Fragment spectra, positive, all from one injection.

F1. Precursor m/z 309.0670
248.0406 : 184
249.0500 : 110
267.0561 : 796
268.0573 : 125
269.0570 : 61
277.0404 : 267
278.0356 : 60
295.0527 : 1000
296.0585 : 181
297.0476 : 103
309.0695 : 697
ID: Precursor loses CH4O to 277.0404, C2H2O to 267.0561. Formula candidates: C8H13N4O9+ 0.14. Observed at 1184 s.

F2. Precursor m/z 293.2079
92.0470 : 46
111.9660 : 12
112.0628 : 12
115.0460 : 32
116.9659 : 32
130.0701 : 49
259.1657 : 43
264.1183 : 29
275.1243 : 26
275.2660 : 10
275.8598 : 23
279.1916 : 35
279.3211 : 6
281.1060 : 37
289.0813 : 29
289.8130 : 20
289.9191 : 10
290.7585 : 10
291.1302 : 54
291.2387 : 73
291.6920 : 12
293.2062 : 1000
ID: Composition C16H30NaO3+; not identified further. This ion alone may not settle the call. Observed at 1187 s.

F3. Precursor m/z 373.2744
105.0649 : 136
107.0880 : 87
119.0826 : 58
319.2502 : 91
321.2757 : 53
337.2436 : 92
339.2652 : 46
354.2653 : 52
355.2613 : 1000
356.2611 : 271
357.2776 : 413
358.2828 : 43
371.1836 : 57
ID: C24H37O3+; most likely C24H36O3 as [M+H]+. No structure assigned. Class: Steroids and steroid derivatives. Confidence 0.76. Observed at 1190 s.
Assigned peaks: 355.2613 = C24H35O2+ (H2O lost)

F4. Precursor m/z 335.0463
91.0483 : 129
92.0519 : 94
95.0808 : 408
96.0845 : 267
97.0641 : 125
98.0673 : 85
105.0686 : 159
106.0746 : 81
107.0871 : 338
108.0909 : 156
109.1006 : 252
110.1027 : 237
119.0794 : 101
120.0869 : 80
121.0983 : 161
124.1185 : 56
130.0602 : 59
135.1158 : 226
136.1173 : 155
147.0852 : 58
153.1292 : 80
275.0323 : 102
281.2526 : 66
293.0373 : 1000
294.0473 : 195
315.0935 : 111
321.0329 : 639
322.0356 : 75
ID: By mass alone: 109.1006 C8H13+. Observed at 1190 s.

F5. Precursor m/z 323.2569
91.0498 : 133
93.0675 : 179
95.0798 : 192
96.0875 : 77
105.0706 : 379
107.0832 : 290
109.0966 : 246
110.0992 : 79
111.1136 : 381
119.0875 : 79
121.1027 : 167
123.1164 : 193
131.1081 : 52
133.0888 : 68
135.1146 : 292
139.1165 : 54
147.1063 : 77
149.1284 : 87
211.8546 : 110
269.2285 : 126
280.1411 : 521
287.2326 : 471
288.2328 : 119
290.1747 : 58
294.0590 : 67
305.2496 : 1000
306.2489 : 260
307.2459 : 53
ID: Composition C20H35O3+; not identified further. This scan alone may not settle the call. Much of the strong signal is not assigned to this ion. Observed at 1193 s.

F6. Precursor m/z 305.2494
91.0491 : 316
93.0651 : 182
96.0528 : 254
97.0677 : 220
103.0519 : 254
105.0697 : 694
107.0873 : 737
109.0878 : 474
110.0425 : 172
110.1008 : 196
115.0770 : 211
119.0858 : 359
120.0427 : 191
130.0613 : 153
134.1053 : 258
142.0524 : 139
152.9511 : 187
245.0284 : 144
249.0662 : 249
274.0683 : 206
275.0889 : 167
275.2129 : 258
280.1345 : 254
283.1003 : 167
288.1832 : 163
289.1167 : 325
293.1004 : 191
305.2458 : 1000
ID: By mass alone: 119.0858 C9H11+, 105.0697 C8H9+. Observed at 1195 s.

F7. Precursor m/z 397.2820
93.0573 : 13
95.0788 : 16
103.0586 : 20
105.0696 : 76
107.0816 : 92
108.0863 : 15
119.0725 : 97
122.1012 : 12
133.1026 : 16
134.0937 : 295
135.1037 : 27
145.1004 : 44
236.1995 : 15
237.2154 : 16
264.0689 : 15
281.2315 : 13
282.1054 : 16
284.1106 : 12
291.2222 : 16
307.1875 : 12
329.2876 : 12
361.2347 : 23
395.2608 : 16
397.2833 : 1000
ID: By mass alone: 145.1004 C11H13+, 105.0696 C8H9+. Observed at 1198 s.

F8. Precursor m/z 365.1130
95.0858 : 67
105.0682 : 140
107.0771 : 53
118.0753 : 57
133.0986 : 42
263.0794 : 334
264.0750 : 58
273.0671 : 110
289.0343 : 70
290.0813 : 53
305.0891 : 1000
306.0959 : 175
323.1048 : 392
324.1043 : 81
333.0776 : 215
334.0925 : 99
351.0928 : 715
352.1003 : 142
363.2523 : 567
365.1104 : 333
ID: Precursor loses C2H4O2 to 305.0891. By mass alone: 95.0858 C7H11+. Observed at 1199 s.

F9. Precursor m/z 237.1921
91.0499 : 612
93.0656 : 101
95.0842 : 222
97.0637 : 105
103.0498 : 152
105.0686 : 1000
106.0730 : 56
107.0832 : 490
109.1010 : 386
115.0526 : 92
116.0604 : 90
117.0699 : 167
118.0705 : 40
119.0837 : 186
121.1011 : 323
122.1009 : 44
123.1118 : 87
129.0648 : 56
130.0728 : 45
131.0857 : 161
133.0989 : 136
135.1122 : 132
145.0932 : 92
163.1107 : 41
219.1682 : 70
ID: Unassigned. Observed at 1201 s.

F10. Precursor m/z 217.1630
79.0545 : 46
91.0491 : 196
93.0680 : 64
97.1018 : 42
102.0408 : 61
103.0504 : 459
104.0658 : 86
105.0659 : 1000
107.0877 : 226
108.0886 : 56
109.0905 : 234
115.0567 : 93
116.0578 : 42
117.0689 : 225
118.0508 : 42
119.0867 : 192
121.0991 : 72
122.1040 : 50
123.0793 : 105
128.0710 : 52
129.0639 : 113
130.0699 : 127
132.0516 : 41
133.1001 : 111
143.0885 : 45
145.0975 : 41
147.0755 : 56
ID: Unknown. Observed at 1207 s.

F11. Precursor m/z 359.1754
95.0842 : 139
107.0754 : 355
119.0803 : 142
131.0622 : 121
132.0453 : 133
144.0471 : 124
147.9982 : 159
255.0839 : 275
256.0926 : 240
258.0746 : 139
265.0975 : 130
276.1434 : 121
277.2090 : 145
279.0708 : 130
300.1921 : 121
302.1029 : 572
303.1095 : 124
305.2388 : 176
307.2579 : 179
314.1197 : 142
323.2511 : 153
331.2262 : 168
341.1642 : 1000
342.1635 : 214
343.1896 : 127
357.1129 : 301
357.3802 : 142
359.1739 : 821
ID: Precursor loses H2O to 341.1642. By mass alone: 119.0803 C4H11N2O2+. Observed at 1210 s.

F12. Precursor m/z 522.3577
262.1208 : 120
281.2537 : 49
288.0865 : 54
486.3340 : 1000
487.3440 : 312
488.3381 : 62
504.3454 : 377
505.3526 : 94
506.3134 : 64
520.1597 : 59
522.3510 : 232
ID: Precursor loses H2O to 504.3454, 2 H2O to 486.3340. Observed at 1212 s.

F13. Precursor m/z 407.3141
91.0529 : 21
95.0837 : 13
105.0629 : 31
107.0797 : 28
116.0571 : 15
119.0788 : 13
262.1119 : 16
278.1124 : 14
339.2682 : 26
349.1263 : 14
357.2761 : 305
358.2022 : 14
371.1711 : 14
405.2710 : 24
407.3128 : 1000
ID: Tentative composition C25H43O4+. Confidence 0.58. Observed at 1218 s.
Structure candidates for C25H42O4 [M+H]+, most likely first: COC1CC2CC(O)CCC2(C)C2CCC3(C)C(C(C)CCC(=O)O)CCC3C12: 0.20; COC1CCC2(C)C(C1)CC(O)C1C2CCC2(C)C(C(C)CCC(=O)O)CCC12: 0.12; COC1CCC2(C)C(CCC3C2CC(O)C2(C)C(C(C)CCC(=O)O)CCC32)C1: 0.09; none of these: 0.59
Assigned peaks: 91.0529 = C7H7+; 339.2682 = C24H35O+ (CH8O3 lost); 357.2761 = C24H37O2+ (CH6O2 lost); 407.3128 = C25H43O4+ (precursor)

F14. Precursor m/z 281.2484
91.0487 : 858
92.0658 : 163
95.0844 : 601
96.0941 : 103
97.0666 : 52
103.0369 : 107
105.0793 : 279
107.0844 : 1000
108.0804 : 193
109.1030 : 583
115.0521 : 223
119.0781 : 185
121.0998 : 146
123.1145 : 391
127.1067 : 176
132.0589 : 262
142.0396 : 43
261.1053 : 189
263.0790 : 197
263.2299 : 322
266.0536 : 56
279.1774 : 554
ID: Tentative composition C18H33O2+. Much of the strong signal is not assigned to this ion. Observed at 1220 s.

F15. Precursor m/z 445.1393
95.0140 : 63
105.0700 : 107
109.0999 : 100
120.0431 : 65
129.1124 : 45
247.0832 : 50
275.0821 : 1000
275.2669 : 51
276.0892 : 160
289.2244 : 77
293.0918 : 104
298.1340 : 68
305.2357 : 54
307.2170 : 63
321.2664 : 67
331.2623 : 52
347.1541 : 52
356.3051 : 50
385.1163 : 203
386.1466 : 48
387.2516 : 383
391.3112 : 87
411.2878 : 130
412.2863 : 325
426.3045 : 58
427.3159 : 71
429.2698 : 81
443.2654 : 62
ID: Precursor loses C2H4O2 to 385.1163. By mass alone: 105.0700 C8H9+. Observed at 1220 s.

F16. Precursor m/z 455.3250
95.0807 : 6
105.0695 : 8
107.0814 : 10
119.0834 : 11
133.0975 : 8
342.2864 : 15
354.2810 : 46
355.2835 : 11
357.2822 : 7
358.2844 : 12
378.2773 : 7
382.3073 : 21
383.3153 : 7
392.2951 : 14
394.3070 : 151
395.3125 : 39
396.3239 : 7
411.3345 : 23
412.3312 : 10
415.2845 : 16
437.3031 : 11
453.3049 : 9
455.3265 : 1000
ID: Tentative composition C28H43N2O3+. Confidence 0.58. Observed at 1225 s.
Assigned peaks: 105.0695 = C8H9+; 107.0814 = C3H11N2O2+; 133.0975 = C5H13N2O2+; 378.2773 = C26H36NO+ (C2H7NO2 lost); 382.3073 = C26H40NO+ (C2H3NO2 lost); 392.2951 = C27H38NO+ (CH5NO2 lost); 394.3070 = C27H40NO+ (CH3NO2 lost); 396.3239 = C27H42NO+ (CHNO2 lost); 411.3345 = C27H43N2O+ (CO2 lost); 455.3265 = C28H43N2O3+ (precursor)

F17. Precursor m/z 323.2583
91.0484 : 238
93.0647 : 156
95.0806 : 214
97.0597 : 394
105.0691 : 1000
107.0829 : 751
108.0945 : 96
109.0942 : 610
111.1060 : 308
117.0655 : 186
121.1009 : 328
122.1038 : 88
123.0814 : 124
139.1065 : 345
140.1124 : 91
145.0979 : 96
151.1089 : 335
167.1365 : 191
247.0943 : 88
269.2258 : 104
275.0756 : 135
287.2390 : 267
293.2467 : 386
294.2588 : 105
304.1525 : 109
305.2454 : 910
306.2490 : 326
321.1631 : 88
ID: Composition C20H35O3+; not identified further. Much of the strong signal is not assigned to this ion. Observed at 1230 s.

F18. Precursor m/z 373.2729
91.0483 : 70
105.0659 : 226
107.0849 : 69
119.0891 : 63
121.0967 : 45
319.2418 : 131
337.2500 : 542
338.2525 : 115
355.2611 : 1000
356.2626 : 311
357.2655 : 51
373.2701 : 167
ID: C24H37O3+; most likely C24H36O3 as [M+H]+. No structure assigned. Class: Steroids and steroid derivatives. Confidence 0.79. Observed at 1238 s.
Assigned peaks: 107.0849 = C8H11+; 319.2418 = C24H31+ (3 H2O lost); 337.2500 = C24H33O+ (2 H2O lost); 355.2611 = C24H35O2+ (H2O lost); 373.2701 = C24H37O3+ (precursor)

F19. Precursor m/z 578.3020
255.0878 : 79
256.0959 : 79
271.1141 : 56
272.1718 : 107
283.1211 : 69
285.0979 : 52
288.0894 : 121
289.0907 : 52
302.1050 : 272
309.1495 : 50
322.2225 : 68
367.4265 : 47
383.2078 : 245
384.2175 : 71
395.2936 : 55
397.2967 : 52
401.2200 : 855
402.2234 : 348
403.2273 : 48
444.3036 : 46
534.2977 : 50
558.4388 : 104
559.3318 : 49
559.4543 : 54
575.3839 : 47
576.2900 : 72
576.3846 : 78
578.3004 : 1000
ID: No confident match or formula. Observed at 1243 s.

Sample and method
Organism or sample type: Streptomyces
Instrument: micrOTOF-Q II
Study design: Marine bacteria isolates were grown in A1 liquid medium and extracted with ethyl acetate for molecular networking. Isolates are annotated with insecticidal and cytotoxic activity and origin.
Sample: medium: A1 liquid medium; material: bacterial culture extract; setting: deep sea; insecticidal activity class: C; extract: ethyl acetate; method: C18 reverse phase, ESI positive, micrOTOF-Q II
Title: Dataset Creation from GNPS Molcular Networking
